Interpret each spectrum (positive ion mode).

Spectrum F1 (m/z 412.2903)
57.0341	4
59.0497	67	C3H7O+
60.0529	3
87.0443	100	C4H7O2+
88.0476	5
101.0960	1
117.0912	26	C6H13O2+
118.0946	2
175.1335	8	C9H19O3+
203.1280	3
233.1751	1
395.2635	3
Result: Ion formula probably C19H42NO8+. Observed at 3.9 min.
Possible structures for C19H38O8 [M+NH4]+ (probability): 10% CC(COC(C)COC(C)COC(C)COC(C)COC(C)CO)OC=O (in silico); 6% CC(O)COC(C)COC(C)COC(C)COC(C)COC(C)COC=O (in silico); 84% something else

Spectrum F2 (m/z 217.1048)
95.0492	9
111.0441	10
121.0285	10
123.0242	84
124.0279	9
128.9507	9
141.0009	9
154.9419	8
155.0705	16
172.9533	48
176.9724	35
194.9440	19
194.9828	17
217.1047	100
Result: Ion formula probably C9H14N4NaO+. The call may need more than this one scan. Some main peaks are unassigned, so the spectrum may be mixed. Observed at 3.9 min.

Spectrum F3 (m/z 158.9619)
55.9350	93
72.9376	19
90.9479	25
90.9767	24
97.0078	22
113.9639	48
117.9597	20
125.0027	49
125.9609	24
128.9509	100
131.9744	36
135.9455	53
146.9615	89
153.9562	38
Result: Likely inorganic or metal-containing ion. Observed at 4.0 min.

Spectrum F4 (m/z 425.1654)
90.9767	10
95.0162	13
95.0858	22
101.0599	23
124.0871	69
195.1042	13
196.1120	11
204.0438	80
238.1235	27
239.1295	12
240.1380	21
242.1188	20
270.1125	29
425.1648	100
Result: Neutral losses: C12H20O10 to 101.0599. Fragments with one fitting formula: 95.0858 C7H11+. Observed at 4.2 min.

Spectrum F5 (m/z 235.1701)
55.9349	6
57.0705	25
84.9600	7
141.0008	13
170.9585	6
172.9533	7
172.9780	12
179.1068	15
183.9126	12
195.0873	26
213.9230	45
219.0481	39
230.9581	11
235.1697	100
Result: Ion formula probably C15H23O2+. The call may need more than this one scan. Some main peaks are unassigned, so the spectrum may be mixed. Observed at 4.2 min.

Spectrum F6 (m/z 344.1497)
89.0598	4
95.0161	10
95.0857	4
240.2325	41
241.2357	14
268.0969	42	C16H14NO3+ (loss of C3H8O2)
269.1002	3
286.1073	23	C16H16NO4+ (loss of C3H6O)
298.1072	100	C17H16NO4+ (loss of C2H6O)
299.1102	24
300.1223	6	C17H18NO4+ (loss of C2H4O)
316.1181	56	C17H18NO5+ (loss of C2H4)
317.1213	16
325.2564	5
Result: Likely formula C19H21NO5 ([M+H]+, ion C19H22NO5+). Observed at 4.2 min.

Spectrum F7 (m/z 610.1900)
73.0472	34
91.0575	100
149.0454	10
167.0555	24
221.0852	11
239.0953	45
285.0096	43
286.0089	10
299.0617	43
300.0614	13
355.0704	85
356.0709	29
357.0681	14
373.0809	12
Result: Likely siloxane background ion. Observed at 4.2 min.

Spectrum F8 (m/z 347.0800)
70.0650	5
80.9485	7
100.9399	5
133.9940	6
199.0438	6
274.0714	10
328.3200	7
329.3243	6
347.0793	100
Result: Ion formula C13H16N4NaO4S+; adduct and structure open. This ion alone may not settle the call. Observed at 4.0 min.

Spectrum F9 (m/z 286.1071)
113.0604	2
156.0125	1
212.1079	2
240.2325	2
262.9279	2
268.0969	100	C16H14NO3+ (loss of H2O)
269.1001	23
270.1029	3
286.1072	61	C16H16NO4+ (precursor)
Result: Likely Coumarin 343, O=C(O)c1cc2cc3c4c(c2oc1=O)CCCN4CCC3 (C16H15NO4, [M+H]+). Likely class: Coumarins and derivatives. Observed at 4.2 min.
Possible structures for C16H15NO4 [M+H]+ (probability): 82% Coumarin 343, O=C(O)c1cc2cc3c4c(c2oc1=O)CCCN4CCC3; 18% something else

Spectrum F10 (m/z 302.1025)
69.0667	2
74.0967	4
84.9600	3
90.9767	4
204.1747	24
256.0605	31	C14H10NO4+ (loss of C2H6O)
257.0627	2
261.1862	3
274.0711	100	C14H12NO5+ (loss of C2H4)
275.0738	17
Result: Ion formula probably C16H16NO5+. Observed at 4.0 min.
Possible structures for C16H15NO5 [M+H]+ (probability): 7% CCOC(=O)c1cn2c(cc1=O)-c1cc(O)c(O)cc1CC2; 7% CCOC(=O)c1cn2c3c(cc(OC)cc3c1=O)C(=O)CC2; 86% something else

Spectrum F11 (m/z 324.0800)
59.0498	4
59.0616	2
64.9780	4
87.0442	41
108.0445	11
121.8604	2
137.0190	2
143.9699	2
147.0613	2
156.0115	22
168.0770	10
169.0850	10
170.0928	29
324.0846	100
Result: Fragments with one fitting formula: 87.0442 C4H7O2+, 59.0498 C3H7O+. Observed at 4.0 min.

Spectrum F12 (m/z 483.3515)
57.0341	6	C3H5O+
59.0497	100	C3H7O+
60.0531	3
115.0759	3
117.0912	28	C6H13O2+
118.0946	2
175.1331	9	C9H19O3+
202.1237	3
291.1485	17
292.1552	13
293.1609	2
307.1451	3
323.1390	25
324.1449	11
Result: Likely PPG (8), CC(O)COC(C)COC(C)COC(C)COC(C)COC(C)COC(C)COC(C)CO (C24H50O9, [M+H]+). Likely class: Organooxygen compounds. Observed at 3.9 min.
Possible structures for C24H50O9 [M+H]+ (probability): 70% PPG (8), CC(O)COC(C)COC(C)COC(C)COC(C)COC(C)COC(C)COC(C)CO; 5% CC(O)COCC(C)OC(C)(C)OC(C)COCC(C)OC(C)(C)OC(C)COCC(C)O; 3% CC(O)COC(C)COC(C)COC(C)COCC(C)OCC(C)OCC(C)OCC(C)O; 22% something else

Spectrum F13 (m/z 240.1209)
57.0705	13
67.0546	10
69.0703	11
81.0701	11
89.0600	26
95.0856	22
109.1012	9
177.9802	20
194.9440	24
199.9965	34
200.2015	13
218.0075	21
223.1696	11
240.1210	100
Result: Fragments with one fitting formula: 109.1012 C8H13+, 95.0856 C7H11+, 89.0600 C4H9O2+, 81.0701 C6H9+, 69.0703 C5H9+, 67.0546 C5H7+, 57.0705 C4H9+. Observed at 4.3 min.

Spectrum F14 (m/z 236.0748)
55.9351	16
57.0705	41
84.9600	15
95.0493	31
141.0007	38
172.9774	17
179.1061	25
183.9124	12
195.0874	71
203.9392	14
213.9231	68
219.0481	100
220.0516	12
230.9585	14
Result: Ion formula probably C12H14NO2S+. Observed at 4.1 min.

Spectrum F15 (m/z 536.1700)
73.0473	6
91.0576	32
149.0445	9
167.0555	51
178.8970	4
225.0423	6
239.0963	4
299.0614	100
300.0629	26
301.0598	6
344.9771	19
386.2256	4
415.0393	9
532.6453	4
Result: Likely siloxane background ion. Observed at 4.2 min.

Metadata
MS platform: Q Exactive
Study design: Data set from a Q Exactive LC-MS/MS study of a cyclic peptide natural product, 94NPD2, which is similar to veraguamides. The runs include the sample, related fraction, blanks and a standard mix; no comparison between biological conditions is designed.
Preparation in this study: Thermo Vanquish UHPLC coupled to Q Exactive, data-dependent acquisition, positive ionisation mode.
Material: standard mix
Run type: standard
Method: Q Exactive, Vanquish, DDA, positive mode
Dataset: cyclic peptide 94NPD2 - positive mode
Repository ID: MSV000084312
